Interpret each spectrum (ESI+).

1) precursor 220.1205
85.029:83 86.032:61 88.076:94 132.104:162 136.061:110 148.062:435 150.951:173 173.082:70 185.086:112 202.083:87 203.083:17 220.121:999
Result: Ion formula probably C10H14N5O+. This spectrum alone may not be enough to confirm it. Retention 2.9 min.

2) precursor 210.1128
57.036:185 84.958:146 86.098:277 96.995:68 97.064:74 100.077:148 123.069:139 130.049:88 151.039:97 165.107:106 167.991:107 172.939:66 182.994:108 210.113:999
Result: Losses from the precursor: C3H9N to 151.039. Retention 3.0 min.

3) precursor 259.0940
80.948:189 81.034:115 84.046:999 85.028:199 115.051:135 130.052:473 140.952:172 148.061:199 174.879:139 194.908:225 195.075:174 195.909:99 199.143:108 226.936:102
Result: Likely formula C10H14N2O6 ([M+H]+, ion C10H15N2O6+). Class: Carboxylic acids and derivatives. Retention 3.0 min.
Peak formulas, by exact mass: 148.061 = C5H10NO4+; 115.051 = C4H7N2O2+; 85.028 = C4H5O2+; 84.046 = C4H6NO+; 81.034 = C5H5O+
Chance of each structure: O=C(O)CCC1N=C(O)C(CCC(=O)O)N=C1O as [M+H]+: 17%; PyroGlu-Glu, O=C(O)CCC(NC(=O)C1CCC(=O)N1)C(=O)O as [M+H]+: 9%; .gamma.-Glutamyl-L-glutamic Acid, NC(CCC(=O)NC(CCC(=O)O)C(=O)O)C(=O)O as [M+H-H2O]+: 4%; not listed: 70%

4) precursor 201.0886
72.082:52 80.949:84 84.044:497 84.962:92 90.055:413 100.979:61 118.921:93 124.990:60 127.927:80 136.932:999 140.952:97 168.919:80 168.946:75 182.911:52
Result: Ion formula probably C8H13N2O4+. This spectrum alone may not be enough to confirm it. Some main peaks are unassigned, so the spectrum may be mixed. Retention 3.1 min.

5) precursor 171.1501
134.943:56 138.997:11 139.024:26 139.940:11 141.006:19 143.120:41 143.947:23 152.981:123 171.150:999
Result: The ion is C9H19N2O+. A better scan would help confirm this. Retention 3.1 min.

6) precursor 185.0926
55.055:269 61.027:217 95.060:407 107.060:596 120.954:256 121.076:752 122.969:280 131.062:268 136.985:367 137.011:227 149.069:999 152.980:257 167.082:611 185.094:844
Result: Likely formula C8H12N2O3 ([M+H]+, ion C8H13N2O3+). Retention 3.1 min.

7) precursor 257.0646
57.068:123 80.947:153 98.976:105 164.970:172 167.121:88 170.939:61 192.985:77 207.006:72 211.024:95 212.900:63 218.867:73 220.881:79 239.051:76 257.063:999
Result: The ion is C9H14NaO7+. This ion alone may not settle the call. Retention 3.2 min.

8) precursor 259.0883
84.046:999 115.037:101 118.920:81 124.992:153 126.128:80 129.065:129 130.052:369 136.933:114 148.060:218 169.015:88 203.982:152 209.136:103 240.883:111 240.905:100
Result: Not annotated. Retention 3.2 min.

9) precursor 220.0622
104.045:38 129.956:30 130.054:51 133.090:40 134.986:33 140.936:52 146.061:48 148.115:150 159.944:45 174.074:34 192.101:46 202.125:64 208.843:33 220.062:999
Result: Losses from the precursor: C2H2O3 to 146.061. Retention 3.2 min.

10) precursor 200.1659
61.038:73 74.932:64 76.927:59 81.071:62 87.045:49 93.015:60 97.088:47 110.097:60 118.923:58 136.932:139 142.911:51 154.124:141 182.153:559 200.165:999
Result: Likely formula C11H21NO2 ([M+H]+, ion C11H22NO2+). Retention 3.2 min.
Peak formulas, by exact mass: 200.165 = C11H22NO2+ precursor; 182.153 = C11H20NO+ loss of H2O; 154.124 = C9H16NO+ loss of C2H6O; 110.097 = C7H12N+ loss of C4H10O2; 87.045 = C4H7O2+; 81.071 = C6H9+

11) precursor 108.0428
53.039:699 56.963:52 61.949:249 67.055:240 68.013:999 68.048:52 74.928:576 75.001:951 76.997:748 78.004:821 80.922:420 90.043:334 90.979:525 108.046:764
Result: Unassigned. Retention 3.3 min.

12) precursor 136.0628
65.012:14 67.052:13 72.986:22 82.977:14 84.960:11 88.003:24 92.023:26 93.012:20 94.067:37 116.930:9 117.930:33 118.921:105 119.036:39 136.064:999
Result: Ion formula probably C5H6N5+. Retention 3.3 min.

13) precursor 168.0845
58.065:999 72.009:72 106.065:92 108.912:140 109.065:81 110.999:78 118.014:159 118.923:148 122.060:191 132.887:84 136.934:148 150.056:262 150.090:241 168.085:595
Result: Unassigned. Retention 3.4 min.

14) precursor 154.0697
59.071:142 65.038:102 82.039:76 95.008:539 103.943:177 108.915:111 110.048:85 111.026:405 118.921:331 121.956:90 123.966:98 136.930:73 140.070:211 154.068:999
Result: No confident match or formula. Retention 3.4 min.

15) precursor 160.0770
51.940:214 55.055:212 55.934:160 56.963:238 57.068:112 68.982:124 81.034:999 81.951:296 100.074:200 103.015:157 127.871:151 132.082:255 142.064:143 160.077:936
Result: Likely formula C10H9NO ([M+H]+, ion C10H10NO+). Retention 3.4 min.

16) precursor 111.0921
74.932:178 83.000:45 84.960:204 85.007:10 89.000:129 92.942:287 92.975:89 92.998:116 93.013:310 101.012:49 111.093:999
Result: Ion formula probably C6H11N2+. Retention 3.4 min.

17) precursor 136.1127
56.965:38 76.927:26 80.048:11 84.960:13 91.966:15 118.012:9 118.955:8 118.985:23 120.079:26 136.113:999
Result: Ion formula probably C9H14N+. Retention 3.4 min.

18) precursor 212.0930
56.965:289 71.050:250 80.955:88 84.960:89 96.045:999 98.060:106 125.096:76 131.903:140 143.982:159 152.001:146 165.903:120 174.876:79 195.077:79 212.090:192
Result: Likely formula C10H13NO4 ([M+H]+, ion C10H14NO4+). Retention 3.5 min.
Peak formulas, by exact mass: 212.090 = C10H14NO4+ precursor; 125.096 = C8H13O+ loss of C2HNO3; 98.060 = C5H8NO+; 96.045 = C5H6NO+; 71.050 = C4H7O+

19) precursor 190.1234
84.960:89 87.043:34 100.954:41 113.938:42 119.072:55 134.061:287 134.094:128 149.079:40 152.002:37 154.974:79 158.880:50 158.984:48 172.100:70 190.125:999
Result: Ion formula probably C12H16NO+. Retention 3.5 min.

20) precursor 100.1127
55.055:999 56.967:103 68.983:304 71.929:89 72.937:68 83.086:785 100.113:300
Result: The ion is C6H14N+. Class: Organonitrogen compounds. A better scan would help confirm this. Retention 3.5 min.
Peak formulas, by exact mass: 100.113 = C6H14N+ precursor; 83.086 = C6H11+ loss of NH3; 55.055 = C4H7+ loss of C2H7N

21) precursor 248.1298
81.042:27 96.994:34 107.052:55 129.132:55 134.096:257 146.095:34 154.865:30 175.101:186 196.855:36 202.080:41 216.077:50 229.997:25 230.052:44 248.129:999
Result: Ion formula probably C14H18NO3+. Retention 3.5 min.
Peak formulas, by exact mass: 248.129 = C14H18NO3+ precursor; 134.096 = C9H12N+

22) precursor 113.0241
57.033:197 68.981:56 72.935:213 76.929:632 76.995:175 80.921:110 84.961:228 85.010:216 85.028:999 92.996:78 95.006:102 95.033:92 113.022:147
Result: Likely formula C5H4O3 ([M+H]+, ion C5H5O3+). Some main peaks are unassigned, so the spectrum may be mixed. Retention 3.6 min.

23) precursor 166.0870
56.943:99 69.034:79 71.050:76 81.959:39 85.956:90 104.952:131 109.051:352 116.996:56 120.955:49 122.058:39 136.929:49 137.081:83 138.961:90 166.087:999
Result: Likely formula C9H11NO2 ([M+H]+, ion C9H12NO2+). Retention 3.6 min.

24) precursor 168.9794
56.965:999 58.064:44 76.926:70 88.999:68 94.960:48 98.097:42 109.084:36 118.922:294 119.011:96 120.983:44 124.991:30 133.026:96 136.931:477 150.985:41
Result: Reads as inorganic or metal-containing ion. Retention 3.6 min.

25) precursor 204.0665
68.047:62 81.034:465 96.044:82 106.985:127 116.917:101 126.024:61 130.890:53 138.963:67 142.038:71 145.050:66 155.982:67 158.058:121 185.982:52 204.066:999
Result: Likely formula C11H9NO3 ([M+H]+, ion C11H10NO3+). Retention 3.6 min.

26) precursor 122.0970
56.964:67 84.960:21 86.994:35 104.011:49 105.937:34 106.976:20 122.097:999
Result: Ion formula probably C8H12N+. Retention 3.6 min.

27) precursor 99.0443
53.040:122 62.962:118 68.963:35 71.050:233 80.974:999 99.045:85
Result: Ion formula probably C5H7O2+. Retention 3.6 min.

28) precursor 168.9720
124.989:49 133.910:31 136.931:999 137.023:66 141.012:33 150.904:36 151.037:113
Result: Reads as inorganic or metal-containing ion. Retention 3.7 min.

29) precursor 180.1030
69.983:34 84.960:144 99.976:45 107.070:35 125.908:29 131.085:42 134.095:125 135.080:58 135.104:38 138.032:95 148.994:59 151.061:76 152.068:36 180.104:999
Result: Not annotated. Retention 3.8 min.

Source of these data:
Organism: Mus musculus
Acquired on: 6545 Q-TOF LC/MS
Preparation in this study: BALF extracted with chloroform-methanol-water (1:3:1); LC-MS/MS on Agilent 6545 Q-TOF, Poroshell 120 SB-C18 column (2.1 x 100 mm, 2.7 um), positive electrospray.
This injection: health: ARDS (acute respiratory distress syndrome); extract: chloroform-methanol-water (1:3:1); latitude and longitude as deposited: 40.00 N, 83.02 W; material: bronchoalveolar lavage fluid; treatment: IL-10 engineered extracellular vesicles
Study: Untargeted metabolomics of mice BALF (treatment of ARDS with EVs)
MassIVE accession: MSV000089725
